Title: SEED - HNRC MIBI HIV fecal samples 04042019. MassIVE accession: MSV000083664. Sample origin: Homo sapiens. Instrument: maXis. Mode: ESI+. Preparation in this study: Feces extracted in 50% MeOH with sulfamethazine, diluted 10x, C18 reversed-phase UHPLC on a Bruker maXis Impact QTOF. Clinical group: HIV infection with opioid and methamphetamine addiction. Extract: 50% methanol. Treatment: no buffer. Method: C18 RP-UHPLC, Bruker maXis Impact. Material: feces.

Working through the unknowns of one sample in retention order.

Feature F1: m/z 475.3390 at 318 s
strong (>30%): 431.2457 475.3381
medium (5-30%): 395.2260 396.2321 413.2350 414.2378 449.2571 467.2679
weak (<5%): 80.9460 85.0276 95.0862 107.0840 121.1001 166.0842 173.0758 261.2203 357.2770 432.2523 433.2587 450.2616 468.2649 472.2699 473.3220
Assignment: Composition C27H48NaO5+; not identified further. This ion alone may not settle the call. Some main peaks are unassigned, so the spectrum may be mixed.

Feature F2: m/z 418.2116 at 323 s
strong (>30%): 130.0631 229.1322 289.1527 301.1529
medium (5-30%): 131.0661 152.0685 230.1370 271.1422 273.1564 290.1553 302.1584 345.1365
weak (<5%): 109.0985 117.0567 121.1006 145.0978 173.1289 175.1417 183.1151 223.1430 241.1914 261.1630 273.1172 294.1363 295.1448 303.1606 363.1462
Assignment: Likely formula C25H27N3O3 ([M+H]+, ion C25H28N3O3+). (p = 0.87).
Peak formulas, by exact mass: 130.0631 = C9H8N+ | 152.0685 = C8H10NO2+ | 229.1322 = C14H17N2O+ | 271.1422 = C16H19N2O2+ | 273.1564 = C16H21N2O2+ | 289.1527 = C16H21N2O3+ | 301.1529 = C17H21N2O3+

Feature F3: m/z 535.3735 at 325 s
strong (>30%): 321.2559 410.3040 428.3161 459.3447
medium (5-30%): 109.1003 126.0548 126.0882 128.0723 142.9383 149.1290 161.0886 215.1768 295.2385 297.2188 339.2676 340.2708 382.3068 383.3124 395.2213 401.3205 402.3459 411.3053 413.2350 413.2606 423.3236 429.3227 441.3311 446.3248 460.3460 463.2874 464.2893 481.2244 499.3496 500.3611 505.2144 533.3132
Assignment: Ion formula probably C30H51N2O6+. Likely class: Steroids and steroid derivatives. (p = 0.52).
Candidates for C30H50N2O6 [M+H]+, with the chance of each: CC(CCC(=O)N(C)CC(=O)N(C)CC(=O)O)C1CCC2C3C(O)CC4CC(O)CCC4(C)C3CCC12C (0.23) | something else (0.77)
Peak formulas, by exact mass: 109.1003 = C8H13+ | 126.0548 = C6H8NO2+ | 215.1768 = C16H23+ | 295.2385 = C22H31+ | 297.2188 = C21H29O+ | 339.2676 = C24H35O+ | 382.3068 = C26H40NO+ | 383.3124 = C23H43O4+ | 401.3205 = C23H45O5+ | 410.3040 = C27H40NO2+ | 413.2606 = C21H37N2O6+ | 423.3236 = C29H43O2+ | 459.3447 = C29H47O4+ | 499.3496 = C30H47N2O4+
